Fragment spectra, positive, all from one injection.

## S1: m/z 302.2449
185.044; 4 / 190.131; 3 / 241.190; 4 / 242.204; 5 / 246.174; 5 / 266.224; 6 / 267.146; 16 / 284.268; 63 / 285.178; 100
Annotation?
Ion formula C18H33NNaO+; adduct and structure open. This ion alone may not settle the call. Much of the strong signal is not assigned to this ion. RT = 20.0 min

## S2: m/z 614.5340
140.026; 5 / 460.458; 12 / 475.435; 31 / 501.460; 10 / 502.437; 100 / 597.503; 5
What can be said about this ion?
Tentative composition C36H72NO6+. This scan alone may not settle the call. RT = 19.7 min

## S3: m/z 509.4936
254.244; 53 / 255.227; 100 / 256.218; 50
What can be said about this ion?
Tentative composition C32H63N2O2+. What was isolated is the M+2 isotope of that ion. RT = 19.6 min

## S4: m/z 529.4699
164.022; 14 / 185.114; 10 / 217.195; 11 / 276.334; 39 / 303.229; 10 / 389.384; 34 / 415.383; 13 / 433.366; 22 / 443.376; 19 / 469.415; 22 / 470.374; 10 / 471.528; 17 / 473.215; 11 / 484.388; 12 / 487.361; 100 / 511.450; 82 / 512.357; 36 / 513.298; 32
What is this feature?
Tentative composition C32H62N2NaO2+. This ion alone may not settle the call. Much of the strong signal is not assigned to this ion. RT = 20.8 min

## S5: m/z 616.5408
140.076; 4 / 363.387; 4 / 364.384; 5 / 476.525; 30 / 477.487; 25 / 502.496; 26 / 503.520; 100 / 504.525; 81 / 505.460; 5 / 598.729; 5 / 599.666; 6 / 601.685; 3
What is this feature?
Tentative formulas, best first: C36H75NO4P+ (43% of fragment height). RT = 20.0 min

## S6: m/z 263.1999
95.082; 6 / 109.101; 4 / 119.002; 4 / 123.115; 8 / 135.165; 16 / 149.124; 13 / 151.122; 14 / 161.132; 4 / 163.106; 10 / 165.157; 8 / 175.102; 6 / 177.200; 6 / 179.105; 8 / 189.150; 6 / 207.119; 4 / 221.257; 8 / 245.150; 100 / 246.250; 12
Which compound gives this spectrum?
Ion formula C17H27O2+; adduct and structure open. This scan alone may not settle the call. Much of the strong signal is not assigned to this ion. RT = 20.4 min

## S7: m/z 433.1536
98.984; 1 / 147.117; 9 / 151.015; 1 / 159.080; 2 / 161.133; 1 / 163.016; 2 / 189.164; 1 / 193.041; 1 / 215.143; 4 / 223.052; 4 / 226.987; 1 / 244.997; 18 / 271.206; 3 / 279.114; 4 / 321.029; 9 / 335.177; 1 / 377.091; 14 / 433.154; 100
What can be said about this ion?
Neutral losses: C4H8 to 377.091. Small ions: 161.133 C12H17+, 147.117 C11H15+. RT = 20.5 min

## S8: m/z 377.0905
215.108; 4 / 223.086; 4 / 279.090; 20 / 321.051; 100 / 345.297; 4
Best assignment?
Reads as calcium adduct ion (CaC17H21O7+). This scan alone may not settle the call. RT = 20.6 min

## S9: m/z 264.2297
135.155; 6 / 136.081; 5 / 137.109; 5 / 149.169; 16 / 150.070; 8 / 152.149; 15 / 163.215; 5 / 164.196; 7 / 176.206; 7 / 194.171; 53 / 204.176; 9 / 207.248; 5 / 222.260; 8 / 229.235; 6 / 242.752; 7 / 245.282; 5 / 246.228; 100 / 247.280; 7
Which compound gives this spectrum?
Tentative composition C15H31NNaO+. This ion alone may not settle the call. Much of the strong signal is not assigned to this ion. RT = 20.1 min

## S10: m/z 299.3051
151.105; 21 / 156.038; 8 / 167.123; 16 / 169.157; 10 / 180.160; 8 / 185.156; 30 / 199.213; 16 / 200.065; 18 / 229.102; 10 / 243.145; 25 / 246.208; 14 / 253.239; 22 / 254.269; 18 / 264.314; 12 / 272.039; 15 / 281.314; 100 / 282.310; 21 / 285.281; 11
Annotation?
Ion formula C18H39N2O+; adduct and structure open. This scan alone may not settle the call. Much of the strong signal is not assigned to this ion. RT = 19.6 min

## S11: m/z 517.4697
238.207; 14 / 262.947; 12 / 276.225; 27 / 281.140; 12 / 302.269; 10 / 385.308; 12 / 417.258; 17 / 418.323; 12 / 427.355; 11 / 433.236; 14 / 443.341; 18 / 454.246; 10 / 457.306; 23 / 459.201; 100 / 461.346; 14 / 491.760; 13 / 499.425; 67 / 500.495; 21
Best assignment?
Tentative composition C31H62N2NaO2+. This ion alone may not settle the call. Much of the strong signal is not assigned to this ion. RT = 20.3 min

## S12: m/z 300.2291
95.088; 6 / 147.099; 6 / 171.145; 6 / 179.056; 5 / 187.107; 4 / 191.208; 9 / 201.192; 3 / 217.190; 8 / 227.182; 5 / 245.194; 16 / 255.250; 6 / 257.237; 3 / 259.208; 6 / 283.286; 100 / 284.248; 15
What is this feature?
Ion formula C18H31NNaO+; adduct and structure open. This ion alone may not settle the call. Much of the strong signal is not assigned to this ion. RT = 20.5 min

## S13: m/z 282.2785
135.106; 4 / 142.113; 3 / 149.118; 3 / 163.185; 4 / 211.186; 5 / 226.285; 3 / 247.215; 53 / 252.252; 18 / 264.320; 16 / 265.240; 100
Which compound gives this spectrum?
Tentative composition C18H36NO+. RT = 19.8 min

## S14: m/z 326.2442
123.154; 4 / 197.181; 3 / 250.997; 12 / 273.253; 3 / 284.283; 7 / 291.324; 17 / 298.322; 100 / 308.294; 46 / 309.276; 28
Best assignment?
Tentative composition C20H33NNaO+. This ion alone may not settle the call. Much of the strong signal is not assigned to this ion. RT = 20.4 min

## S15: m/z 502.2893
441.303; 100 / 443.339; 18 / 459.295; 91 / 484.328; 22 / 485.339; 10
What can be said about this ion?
Ion formula C23H46NNaO7P+; adduct and structure open. This scan alone may not settle the call. Much of the strong signal is not assigned to this ion. RT = 20.4 min

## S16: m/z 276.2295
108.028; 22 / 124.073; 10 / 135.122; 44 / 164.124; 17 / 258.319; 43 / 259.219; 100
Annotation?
Ion formula C16H31NNaO+; adduct and structure open. This ion alone may not settle the call. RT = 20.5 min

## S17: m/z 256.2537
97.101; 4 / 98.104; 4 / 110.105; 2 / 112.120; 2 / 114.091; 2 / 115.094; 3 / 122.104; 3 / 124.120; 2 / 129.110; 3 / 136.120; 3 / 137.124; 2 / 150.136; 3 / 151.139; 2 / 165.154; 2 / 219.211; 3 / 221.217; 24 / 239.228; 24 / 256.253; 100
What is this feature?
Neutral losses: NH3 to 239.228, H2O + NH3 to 221.217. RT = 19.6 min

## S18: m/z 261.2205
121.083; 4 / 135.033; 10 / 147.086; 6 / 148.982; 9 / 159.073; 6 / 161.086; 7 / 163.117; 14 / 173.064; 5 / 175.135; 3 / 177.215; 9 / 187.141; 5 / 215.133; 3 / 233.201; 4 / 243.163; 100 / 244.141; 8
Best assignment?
Ion formula C18H29O+; adduct and structure open. This scan alone may not settle the call. Much of the strong signal is not assigned to this ion. RT = 20.3 min

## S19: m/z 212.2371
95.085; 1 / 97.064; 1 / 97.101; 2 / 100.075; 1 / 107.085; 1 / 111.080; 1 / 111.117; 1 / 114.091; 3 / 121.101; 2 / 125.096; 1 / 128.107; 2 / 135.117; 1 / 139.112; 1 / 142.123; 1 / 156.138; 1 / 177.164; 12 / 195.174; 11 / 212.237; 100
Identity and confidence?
Small ions: 111.117 C8H15+, 97.101 C7H13+. RT = 19.6 min

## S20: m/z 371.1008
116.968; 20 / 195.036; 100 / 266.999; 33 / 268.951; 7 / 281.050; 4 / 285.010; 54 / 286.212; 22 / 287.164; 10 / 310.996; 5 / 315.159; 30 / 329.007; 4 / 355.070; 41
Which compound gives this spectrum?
Reads as siloxane background ion. RT = 20.7 min

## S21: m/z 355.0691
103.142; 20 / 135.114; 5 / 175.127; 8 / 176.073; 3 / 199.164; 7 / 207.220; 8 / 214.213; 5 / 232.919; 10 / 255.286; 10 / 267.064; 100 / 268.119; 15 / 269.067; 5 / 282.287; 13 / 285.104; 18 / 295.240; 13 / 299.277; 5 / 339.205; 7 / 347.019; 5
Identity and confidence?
Reads as siloxane background ion. This scan alone may not settle the call. RT = 20.7 min

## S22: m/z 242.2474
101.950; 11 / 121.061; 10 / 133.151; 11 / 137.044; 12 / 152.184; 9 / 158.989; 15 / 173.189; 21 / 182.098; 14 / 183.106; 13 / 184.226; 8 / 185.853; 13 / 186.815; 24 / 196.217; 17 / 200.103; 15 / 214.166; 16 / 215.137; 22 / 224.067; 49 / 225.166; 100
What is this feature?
Tentative composition C15H32NO+. Much of the strong signal is not assigned to this ion. RT = 19.8 min

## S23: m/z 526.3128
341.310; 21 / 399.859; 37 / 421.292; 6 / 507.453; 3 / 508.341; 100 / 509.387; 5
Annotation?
Tentative composition C24H49NO9P+. This scan alone may not settle the call. Much of the strong signal is not assigned to this ion. RT = 19.9 min

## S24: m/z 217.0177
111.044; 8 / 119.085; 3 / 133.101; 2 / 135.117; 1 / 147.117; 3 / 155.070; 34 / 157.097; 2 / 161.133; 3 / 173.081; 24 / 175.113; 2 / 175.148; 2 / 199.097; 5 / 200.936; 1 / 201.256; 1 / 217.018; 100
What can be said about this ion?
Small ions: 111.044 C6H7O2+. RT = 20.2 min

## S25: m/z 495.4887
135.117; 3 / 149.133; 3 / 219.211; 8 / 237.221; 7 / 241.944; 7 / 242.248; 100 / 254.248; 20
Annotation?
Peaks explained: 254.248 C16H32NO+, 242.248 C15H32NO+, 237.221 C16H29O+, 219.211 C16H27+. Tentative composition C31H63N2O2+. RT = 20.0 min.
Structure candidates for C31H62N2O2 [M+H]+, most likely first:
  N-[(pentadecanoylamino)methyl]pentadecanamide, CCCCCCCCCCCCCCC(=O)NCNC(=O)CCCCCCCCCCCCCC: 0.24
  none of these: 0.76

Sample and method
Organism or sample type: Homo sapiens
MS platform: LTQ Orbitrap Velos
This injection: method: lipidomics, positive mode; treatment: icMERS-CoV infection; time: 3 hours; material: Calu-3 2B4 cells
Dataset: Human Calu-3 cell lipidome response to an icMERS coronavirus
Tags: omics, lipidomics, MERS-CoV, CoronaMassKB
